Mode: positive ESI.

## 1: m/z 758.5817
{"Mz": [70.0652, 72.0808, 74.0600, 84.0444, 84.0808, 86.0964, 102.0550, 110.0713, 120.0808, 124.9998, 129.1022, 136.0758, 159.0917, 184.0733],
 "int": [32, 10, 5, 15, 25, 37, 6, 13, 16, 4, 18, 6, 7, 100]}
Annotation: Small ions: 159.0917 C10H11N2+, 136.0758 C8H10NO+, 129.1022 C6H13N2O+, 120.0808 C8H10N+, 110.0713 C5H8N3+, 102.0550 C4H8NO2+, 86.0964 C5H12N+, 84.0808 C5H10N+, 84.0444 C4H6NO+, 72.0808 C4H10N+, 70.0652 C4H8N+. No confident formula. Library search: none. tR 5.4 min.

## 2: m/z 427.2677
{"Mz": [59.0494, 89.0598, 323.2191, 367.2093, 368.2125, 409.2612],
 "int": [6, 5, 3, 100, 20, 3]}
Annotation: Small ions: 89.0598 C4H9O2+, 59.0494 C3H7O+. Candidate ion formulas, none certain: C21H40NaO7+, score 0.14. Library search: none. tR 5.4 min.

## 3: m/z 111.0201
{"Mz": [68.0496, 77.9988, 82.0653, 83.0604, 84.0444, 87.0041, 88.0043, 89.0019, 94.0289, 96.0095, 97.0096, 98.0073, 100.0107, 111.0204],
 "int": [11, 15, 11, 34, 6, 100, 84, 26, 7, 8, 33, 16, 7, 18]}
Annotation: No confident formula. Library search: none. tR 5.3 min.

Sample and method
Sample origin: Baboon
Instrument: Q Exactive
Study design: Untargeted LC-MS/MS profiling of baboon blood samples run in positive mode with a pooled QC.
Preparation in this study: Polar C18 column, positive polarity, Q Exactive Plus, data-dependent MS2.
Sample metadata: method: Polar C18, positive polarity, Q Exactive Plus, ddMS2; material: blood
Data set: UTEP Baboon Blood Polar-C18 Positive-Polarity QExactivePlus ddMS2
